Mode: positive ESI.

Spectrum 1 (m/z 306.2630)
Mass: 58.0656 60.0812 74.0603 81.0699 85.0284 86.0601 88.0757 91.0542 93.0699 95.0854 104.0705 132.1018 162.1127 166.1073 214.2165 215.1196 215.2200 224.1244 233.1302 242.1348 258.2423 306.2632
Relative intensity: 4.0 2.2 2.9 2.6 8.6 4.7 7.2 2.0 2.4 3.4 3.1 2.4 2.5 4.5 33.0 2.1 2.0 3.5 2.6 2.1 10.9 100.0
ion: [C3H8N+] [C3H10N+] [C3H8NO+] [C6H9+] [C4H5O2+] [C4H8NO+] [C4H10NO+] [C7H7+] [C7H9+] [C7H11+] [C4H10NO2+] [C6H14NO2+] [C7H16NO3+] [C6H16NO4+] [C13H28NO+ loss of C3H8O3] - - - - - [C15H32NO2+ loss of CH4O2] [C16H36NO4+ (precursor)]
ID: Tentative composition C16H36NO4+. This scan alone may not settle the call. tR 283 s.
Candidates for C16H35NO4 [M+H]+, with the chance of each: 3-[decyl(2,3-dihydroxypropyl)amino]propane-1,2-diol, CCCCCCCCCCN(CC(O)CO)CC(O)CO: 7%; CCCCCCCCCC[N+]([O-])(CCO)CCOCCO (in silico): 5%; other: 88%

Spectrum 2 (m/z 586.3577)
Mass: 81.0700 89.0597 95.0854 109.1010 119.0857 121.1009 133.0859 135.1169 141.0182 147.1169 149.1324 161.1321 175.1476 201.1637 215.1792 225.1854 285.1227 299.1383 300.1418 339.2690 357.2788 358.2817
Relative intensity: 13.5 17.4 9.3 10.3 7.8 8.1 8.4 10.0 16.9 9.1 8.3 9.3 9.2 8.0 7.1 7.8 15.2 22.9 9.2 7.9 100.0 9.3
ion: [C6H9+] [C4H9O2+] [C7H11+] [C8H13+] [C9H11+] - - [C10H15+] [C6H5O4+] [C11H15+] [C11H17+] [C12H17+] [C13H19+] [C15H21+] [C16H23+] [C14H25O2+] - - - - [C24H37O2+] -
ID: Tentative composition C30H52NO10+. Likely class: Steroids and steroid derivatives. tR 297 s.
Candidates for C30H48O10 [M+NH4]+, with the chance of each: hyodeoxycholate 6-O-(beta-glucuronate), CC(CCC(=O)O)C1CCC2C3CC(OC4OC(C(=O)O)C(O)C(O)C4O)C4CC(O)CCC4(C)C3CCC12C: 19%; chenodeoxycholoyl-24-O-(beta-glucuronate), CC(CCC(=O)OC1OC(C(=O)O)C(O)C(O)C1O)C1CCC2C3C(O)CC4CC(O)CCC4(C)C3CCC12C: 9%; deoxycholic acid 3-glucuronide, CC(CCC(=O)O)C1CCC2C3CCC4CC(OC5OC(C(=O)O)C(O)C(O)C5O)CCC4(C)C3CC(O)C12C: 5%; other: 67%

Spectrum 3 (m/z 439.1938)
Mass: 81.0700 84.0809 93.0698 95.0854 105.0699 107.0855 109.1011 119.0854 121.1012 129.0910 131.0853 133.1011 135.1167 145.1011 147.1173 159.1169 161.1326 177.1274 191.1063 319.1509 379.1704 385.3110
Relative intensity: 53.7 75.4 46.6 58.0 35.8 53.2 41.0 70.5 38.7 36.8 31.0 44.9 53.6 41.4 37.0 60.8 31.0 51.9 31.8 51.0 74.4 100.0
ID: Fragments with one fitting formula: 161.1326 C12H17+, 159.1169 C12H15+, 147.1173 C11H15+, 145.1011 C11H13+, 135.1167 C10H15+, 131.0853 C10H11+, 119.0854 C9H11+, 109.1011 C8H13+, 107.0855 C8H11+, 105.0699 C8H9+, 95.0854 C7H11+, 93.0698 C7H9+, 84.0809 C5H10N+, 81.0700 C6H9+. No formula scored well. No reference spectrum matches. tR 288 s.

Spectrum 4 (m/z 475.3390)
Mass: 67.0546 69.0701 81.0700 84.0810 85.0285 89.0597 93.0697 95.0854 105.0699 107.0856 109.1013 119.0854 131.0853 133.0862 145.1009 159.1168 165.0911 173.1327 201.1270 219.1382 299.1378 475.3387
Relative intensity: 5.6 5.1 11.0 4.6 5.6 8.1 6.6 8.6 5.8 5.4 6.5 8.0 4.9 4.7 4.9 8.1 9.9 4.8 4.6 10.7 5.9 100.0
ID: Fragments with one fitting formula: 173.1327 C13H17+, 159.1168 C12H15+, 145.1009 C11H13+, 131.0853 C10H11+, 119.0854 C9H11+, 109.1013 C8H13+, 107.0856 C8H11+, 105.0699 C8H9+, 95.0854 C7H11+, 93.0697 C7H9+, 89.0597 C4H9O2+, 85.0285 C4H5O2+, 84.0810 C5H10N+, 81.0700 C6H9+, 69.0701 C5H9+, 67.0546 C5H7+. No formula scored well. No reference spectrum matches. tR 298 s.

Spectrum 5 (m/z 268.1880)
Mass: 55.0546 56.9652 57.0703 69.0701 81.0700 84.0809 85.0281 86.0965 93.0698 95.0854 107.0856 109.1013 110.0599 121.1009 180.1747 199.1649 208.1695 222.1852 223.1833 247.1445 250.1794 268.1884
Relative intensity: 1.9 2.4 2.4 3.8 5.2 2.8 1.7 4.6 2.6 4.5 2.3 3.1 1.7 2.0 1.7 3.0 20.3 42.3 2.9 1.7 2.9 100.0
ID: Composition C13H27NNaO3+; not identified further. Another ion of the same compound would help confirm this. tR 283 s.

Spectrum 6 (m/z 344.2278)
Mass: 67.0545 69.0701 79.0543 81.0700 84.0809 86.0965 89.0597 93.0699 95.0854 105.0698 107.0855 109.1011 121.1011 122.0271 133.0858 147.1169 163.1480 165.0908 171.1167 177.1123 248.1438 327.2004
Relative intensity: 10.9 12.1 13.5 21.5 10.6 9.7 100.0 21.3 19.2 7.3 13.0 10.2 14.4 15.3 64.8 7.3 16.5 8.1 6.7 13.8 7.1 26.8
ion: [C5H7+] [C5H9+] [C6H7+] [C6H9+] - - [C4H9O2+] [C7H9+] [C7H11+] [C8H9+] [C8H11+] [C8H13+] - - - [C11H15+] [C12H19+] [C10H13O2+] [C13H15+] [C8H17O4+] - [C14H31O8+ loss of NH3]
ID: [M+NH4]+ of C14H30O8; a weak lead is heptaethylene glycol, OCCOCCOCCOCCOCCOCCOCCO or something close to it. This scan alone may not settle the call. tR 284 s.
Candidates for C14H30O8 [M+NH4]+, with the chance of each: heptaethylene glycol, OCCOCCOCCOCCOCCOCCOCCO: 36%; other: 64%

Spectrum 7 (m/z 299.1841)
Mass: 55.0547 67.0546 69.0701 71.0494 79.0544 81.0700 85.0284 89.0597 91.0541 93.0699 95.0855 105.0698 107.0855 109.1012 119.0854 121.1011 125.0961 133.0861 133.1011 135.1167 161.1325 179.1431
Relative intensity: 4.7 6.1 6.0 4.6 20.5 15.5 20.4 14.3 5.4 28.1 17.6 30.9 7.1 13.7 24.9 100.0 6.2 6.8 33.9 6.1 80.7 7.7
ion: [C4H7+] [C5H7+] [C5H9+] [C4H7O+] [C6H7+] [C6H9+] [C4H5O2+] [C4H9O2+] [C7H7+] [C7H9+] [C7H11+] [C8H9+] [C8H11+] [C8H13+] [C9H11+] - [C8H13O+] - - [C10H15+] [C12H17+] [C12H19O+]
ID: Likely formula C16H26O5 ([M+H]+, ion C16H27O5+). tR 293 s.

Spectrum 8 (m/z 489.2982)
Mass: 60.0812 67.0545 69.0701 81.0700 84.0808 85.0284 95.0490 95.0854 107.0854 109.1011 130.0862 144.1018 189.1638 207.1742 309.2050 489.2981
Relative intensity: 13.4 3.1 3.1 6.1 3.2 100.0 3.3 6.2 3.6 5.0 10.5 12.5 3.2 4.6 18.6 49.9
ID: Fragments with one fitting formula: 95.0854 C7H11+, 85.0284 C4H5O2+, 81.0700 C6H9+, 60.0812 C3H10N+. Formula candidates: C24H45N2O6S+ (100% of fragment height). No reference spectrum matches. tR 293 s.

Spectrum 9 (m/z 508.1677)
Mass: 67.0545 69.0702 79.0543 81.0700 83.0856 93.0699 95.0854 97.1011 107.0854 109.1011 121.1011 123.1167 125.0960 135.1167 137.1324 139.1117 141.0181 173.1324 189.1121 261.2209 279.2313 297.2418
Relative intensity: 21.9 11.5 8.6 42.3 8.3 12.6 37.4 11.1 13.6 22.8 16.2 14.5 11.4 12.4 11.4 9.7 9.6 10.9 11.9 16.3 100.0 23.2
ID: Fragments with one fitting formula: 173.1324 C13H17+, 137.1324 C10H17+, 135.1167 C10H15+, 123.1167 C9H15+, 109.1011 C8H13+, 107.0854 C8H11+, 97.1011 C7H13+, 95.0854 C7H11+, 93.0699 C7H9+, 83.0856 C6H11+, 81.0700 C6H9+, 79.0543 C6H7+, 69.0702 C5H9+, 67.0545 C5H7+. No formula scored well. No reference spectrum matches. tR 286 s.

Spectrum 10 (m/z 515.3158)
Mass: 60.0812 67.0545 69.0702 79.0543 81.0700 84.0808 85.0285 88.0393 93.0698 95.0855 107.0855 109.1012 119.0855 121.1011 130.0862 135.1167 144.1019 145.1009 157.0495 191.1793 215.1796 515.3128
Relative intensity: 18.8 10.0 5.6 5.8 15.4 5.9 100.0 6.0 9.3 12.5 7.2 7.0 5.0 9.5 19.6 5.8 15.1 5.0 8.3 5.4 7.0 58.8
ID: Fragments with one fitting formula: 145.1009 C11H13+, 135.1167 C10H15+, 109.1012 C8H13+, 107.0855 C8H11+, 95.0855 C7H11+, 93.0698 C7H9+, 88.0393 C3H6NO2+, 85.0285 C4H5O2+, 84.0808 C5H10N+, 81.0700 C6H9+, 79.0543 C6H7+, 69.0702 C5H9+, 67.0545 C5H7+, 60.0812 C3H10N+. No formula scored well. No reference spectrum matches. tR 291 s.

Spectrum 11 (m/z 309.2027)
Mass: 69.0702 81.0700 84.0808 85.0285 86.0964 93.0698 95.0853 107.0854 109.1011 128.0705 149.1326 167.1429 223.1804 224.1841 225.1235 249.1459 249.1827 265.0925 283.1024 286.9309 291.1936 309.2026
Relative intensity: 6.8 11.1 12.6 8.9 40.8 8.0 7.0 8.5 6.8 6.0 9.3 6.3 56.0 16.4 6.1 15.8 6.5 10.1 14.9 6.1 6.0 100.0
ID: Neutral losses: H2O to 291.1936, C2H4O2 to 249.1827. Fragments with one fitting formula: 109.1011 C8H13+, 107.0854 C8H11+, 95.0853 C7H11+, 93.0698 C7H9+, 86.0964 C5H12N+, 85.0285 C4H5O2+, 84.0808 C5H10N+, 81.0700 C6H9+, 69.0702 C5H9+. Formula candidates: C13H29N2O6+ (76% of fragment height). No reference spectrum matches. tR 292 s.

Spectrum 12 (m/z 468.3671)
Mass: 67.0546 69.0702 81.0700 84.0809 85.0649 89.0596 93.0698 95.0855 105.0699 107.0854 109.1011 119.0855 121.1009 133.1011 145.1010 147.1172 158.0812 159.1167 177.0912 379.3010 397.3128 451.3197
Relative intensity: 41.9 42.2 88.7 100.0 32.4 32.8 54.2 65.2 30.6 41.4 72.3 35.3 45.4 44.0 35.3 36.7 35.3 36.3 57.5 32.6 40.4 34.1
ion: [C5H7+] [C5H9+] [C6H9+] - [C5H9O+] - [C7H9+] [C7H11+] [C8H9+] [C8H11+] [C8H13+] [C9H11+] - - [C11H13+] [C11H15+] [C7H12NO3+] [C12H15+] [C11H13O2+] [C27H39O+ loss of H11NO4] - -
ID: Tentative composition C27H50NO5+. tR 285 s.

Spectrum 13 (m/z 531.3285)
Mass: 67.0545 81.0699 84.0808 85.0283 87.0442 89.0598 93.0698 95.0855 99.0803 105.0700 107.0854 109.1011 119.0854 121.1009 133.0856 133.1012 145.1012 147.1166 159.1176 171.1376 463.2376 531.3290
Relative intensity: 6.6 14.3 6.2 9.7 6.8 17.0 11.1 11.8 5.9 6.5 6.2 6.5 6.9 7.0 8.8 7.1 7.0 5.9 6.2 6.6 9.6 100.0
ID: Fragments with one fitting formula: 159.1176 C12H15+, 147.1166 C11H15+, 145.1012 C11H13+, 119.0854 C9H11+, 109.1011 C8H13+, 107.0854 C8H11+, 105.0700 C8H9+, 95.0855 C7H11+, 93.0698 C7H9+, 89.0598 C4H9O2+, 87.0442 C4H7O2+, 85.0283 C4H5O2+, 84.0808 C5H10N+, 81.0699 C6H9+, 67.0545 C5H7+. No formula scored well. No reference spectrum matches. tR 287 s.

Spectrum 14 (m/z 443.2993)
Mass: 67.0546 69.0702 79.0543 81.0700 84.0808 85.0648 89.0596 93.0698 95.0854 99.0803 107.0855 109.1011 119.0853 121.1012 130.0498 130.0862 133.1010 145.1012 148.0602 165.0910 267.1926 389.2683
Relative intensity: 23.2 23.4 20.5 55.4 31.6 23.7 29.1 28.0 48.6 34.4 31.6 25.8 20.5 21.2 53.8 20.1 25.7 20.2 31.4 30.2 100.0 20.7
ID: Neutral losses: 3 H2O to 389.2683. Fragments with one fitting formula: 145.1012 C11H13+, 130.0498 C5H8NO3+, 119.0853 C9H11+, 109.1011 C8H13+, 107.0855 C8H11+, 95.0854 C7H11+, 93.0698 C7H9+, 89.0596 C4H9O2+, 84.0808 C5H10N+, 81.0700 C6H9+, 79.0543 C6H7+, 69.0702 C5H9+, 67.0546 C5H7+. No formula scored well. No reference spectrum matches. tR 284 s.

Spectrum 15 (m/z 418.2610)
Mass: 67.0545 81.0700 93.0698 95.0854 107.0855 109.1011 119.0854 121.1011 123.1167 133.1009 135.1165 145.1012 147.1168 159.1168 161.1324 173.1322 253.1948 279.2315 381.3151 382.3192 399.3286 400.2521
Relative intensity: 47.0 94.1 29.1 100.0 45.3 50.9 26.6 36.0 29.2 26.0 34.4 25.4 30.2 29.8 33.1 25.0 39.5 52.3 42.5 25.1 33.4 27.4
ion: [C5H7+] [C6H9+] [C7H9+] [C7H11+] [C8H11+] [C8H13+] [C9H11+] - [C9H15+] - [C10H15+] [C11H13+] [C11H15+] [C12H15+] [C12H17+] [C13H17+] [C19H25+] [C18H31O2+] - - - [C21H38NO4S+ loss of H2O]
ID: Likely formula C21H39NO5S ([M+H]+, ion C21H40NO5S+). tR 294 s.
Candidates for C21H39NO5S [M+H]+, with the chance of each: CCCCCC(O)C(CC=CCCCCCCCC(=O)O)SCC(N)C(=O)O (in silico): 12%; other: 88%

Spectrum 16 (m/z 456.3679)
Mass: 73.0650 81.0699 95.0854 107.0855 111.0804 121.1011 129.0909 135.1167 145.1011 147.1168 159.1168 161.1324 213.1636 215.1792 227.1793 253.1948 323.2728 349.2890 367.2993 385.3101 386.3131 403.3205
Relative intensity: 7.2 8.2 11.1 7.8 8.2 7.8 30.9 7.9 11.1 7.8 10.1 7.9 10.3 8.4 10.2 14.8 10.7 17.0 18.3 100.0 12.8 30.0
ion: [C4H9O+] [C6H9+] [C7H11+] [C8H11+] [C7H11O+] - [C7H13O2+] [C10H15+] [C11H13+] [C11H15+] [C12H15+] [C12H17+] [C16H21+] [C16H23+] [C17H23+] - [C24H35+] - [C26H39O+ loss of H11NO4] [C26H41O2+ loss of H9NO3] - [C26H43O3+ loss of 2 H2O + NH3]
ID: [M+NH4]+ of C26H46O5; a weak lead is CC(O)C(O)CCC(C)C1CCC2C3C(O)CC4CC(O)CCC4(C)C3CC(O)C12C or something close to it. Likely class: Steroids and steroid derivatives. tR 289 s.
Candidates for C26H46O5 [M+NH4]+, with the chance of each: CC(O)C(O)CCC(C)C1CCC2C3C(O)CC4CC(O)CCC4(C)C3CC(O)C12C: 22%; CC(CCC(O)CCO)C1CCC2C3C(O)CC4CC(O)CCC4(C)C3CC(O)C12C: 13%; other: 65%

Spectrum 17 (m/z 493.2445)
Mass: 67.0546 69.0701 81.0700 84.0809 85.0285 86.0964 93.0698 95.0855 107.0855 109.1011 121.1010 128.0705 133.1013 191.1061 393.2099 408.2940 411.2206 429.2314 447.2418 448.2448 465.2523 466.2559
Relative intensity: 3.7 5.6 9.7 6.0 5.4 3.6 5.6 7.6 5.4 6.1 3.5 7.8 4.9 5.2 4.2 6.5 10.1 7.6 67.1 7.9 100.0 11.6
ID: Neutral losses: CO to 465.2523, CH2O2 to 447.2418. Fragments with one fitting formula: 109.1011 C8H13+, 107.0855 C8H11+, 95.0855 C7H11+, 93.0698 C7H9+, 85.0285 C4H5O2+, 84.0809 C5H10N+, 81.0700 C6H9+, 69.0701 C5H9+. No formula scored well. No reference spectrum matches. tR 295 s.

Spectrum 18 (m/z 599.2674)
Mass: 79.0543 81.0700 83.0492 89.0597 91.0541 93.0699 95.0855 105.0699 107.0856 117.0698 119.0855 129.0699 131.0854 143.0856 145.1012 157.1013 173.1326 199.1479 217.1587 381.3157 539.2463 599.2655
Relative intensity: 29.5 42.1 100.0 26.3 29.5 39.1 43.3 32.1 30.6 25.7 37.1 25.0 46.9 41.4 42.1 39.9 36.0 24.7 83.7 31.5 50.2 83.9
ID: Neutral losses: C2H4O2 to 539.2463. Fragments with one fitting formula: 173.1326 C13H17+, 157.1013 C12H13+, 145.1012 C11H13+, 143.0856 C11H11+, 131.0854 C10H11+, 129.0699 C10H9+, 119.0855 C9H11+, 117.0698 C9H9+, 107.0856 C8H11+, 105.0699 C8H9+, 95.0855 C7H11+, 93.0699 C7H9+, 91.0541 C7H7+, 89.0597 C4H9O2+, 81.0700 C6H9+, 79.0543 C6H7+. Formula candidates: C29H43O13+ (100% of fragment height). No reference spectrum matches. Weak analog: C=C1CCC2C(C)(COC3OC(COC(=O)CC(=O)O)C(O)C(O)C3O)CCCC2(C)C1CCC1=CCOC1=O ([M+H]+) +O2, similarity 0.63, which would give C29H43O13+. tR 294 s.

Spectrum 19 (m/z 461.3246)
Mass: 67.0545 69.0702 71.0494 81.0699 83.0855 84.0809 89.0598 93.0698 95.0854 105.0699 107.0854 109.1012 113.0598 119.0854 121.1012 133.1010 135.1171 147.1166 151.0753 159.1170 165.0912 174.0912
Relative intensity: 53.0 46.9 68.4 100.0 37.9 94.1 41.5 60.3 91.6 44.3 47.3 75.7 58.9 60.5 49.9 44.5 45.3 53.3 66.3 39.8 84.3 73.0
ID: Fragments with one fitting formula: 159.1170 C12H15+, 147.1166 C11H15+, 135.1171 C10H15+, 119.0854 C9H11+, 109.1012 C8H13+, 107.0854 C8H11+, 105.0699 C8H9+, 95.0854 C7H11+, 93.0698 C7H9+, 89.0598 C4H9O2+, 84.0809 C5H10N+, 83.0855 C6H11+, 81.0699 C6H9+, 71.0494 C4H7O+, 69.0702 C5H9+, 67.0545 C5H7+. No formula scored well. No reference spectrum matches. tR 289 s.

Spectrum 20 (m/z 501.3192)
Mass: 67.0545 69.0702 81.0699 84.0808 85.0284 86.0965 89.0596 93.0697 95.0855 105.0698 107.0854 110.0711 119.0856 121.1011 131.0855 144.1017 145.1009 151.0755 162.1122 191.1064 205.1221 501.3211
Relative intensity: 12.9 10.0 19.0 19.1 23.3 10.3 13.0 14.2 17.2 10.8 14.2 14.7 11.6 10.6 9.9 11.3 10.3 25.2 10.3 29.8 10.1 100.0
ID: Fragments with one fitting formula: 145.1009 C11H13+, 131.0855 C10H11+, 119.0856 C9H11+, 107.0854 C8H11+, 105.0698 C8H9+, 95.0855 C7H11+, 93.0697 C7H9+, 89.0596 C4H9O2+, 86.0965 C5H12N+, 85.0284 C4H5O2+, 84.0808 C5H10N+, 81.0699 C6H9+, 69.0702 C5H9+, 67.0545 C5H7+. No formula scored well. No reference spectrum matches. tR 292 s.

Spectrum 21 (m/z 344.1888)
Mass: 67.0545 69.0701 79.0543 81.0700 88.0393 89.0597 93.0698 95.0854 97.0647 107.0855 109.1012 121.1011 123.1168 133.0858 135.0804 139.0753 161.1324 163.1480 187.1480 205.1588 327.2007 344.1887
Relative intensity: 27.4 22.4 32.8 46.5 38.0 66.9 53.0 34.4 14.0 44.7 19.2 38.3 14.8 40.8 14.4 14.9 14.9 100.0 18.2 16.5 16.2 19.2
ion: [C5H7+] [C5H9+] [C6H7+] [C6H9+] [C3H6NO2+] - [C7H9+] [C7H11+] [C6H9O+] [C8H11+] [C8H13+] - [C9H15+] - [C9H11O+] [C8H11O2+] [C12H17+] [C12H19+] [C14H19+] [C14H21O+] - [C17H30NO4S+ (precursor)]
ID: Likely formula C17H29NO4S ([M+H]+, ion C17H30NO4S+). tR 287 s.

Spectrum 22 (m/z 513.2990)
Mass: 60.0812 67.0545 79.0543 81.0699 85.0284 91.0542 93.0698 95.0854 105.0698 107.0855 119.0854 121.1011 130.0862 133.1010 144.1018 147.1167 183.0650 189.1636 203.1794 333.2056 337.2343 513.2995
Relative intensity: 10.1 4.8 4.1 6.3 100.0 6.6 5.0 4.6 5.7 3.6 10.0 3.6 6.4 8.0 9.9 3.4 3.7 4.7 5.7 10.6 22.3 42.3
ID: Fragments with one fitting formula: 119.0854 C9H11+, 105.0698 C8H9+, 93.0698 C7H9+, 91.0542 C7H7+, 85.0284 C4H5O2+, 81.0699 C6H9+, 60.0812 C3H10N+. Formula candidates: C26H45N2O6S+ (100% of fragment height). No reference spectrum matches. tR 286 s.

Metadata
Source: Homo sapiens
Mass spectrometer: Q Exactive
Study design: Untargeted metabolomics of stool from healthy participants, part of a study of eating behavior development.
Clinical group: healthy
Extract: ethanol-water (9:1)
Method: C18 RP-UHPLC, Q Exactive, positive mode
Material: stool
Data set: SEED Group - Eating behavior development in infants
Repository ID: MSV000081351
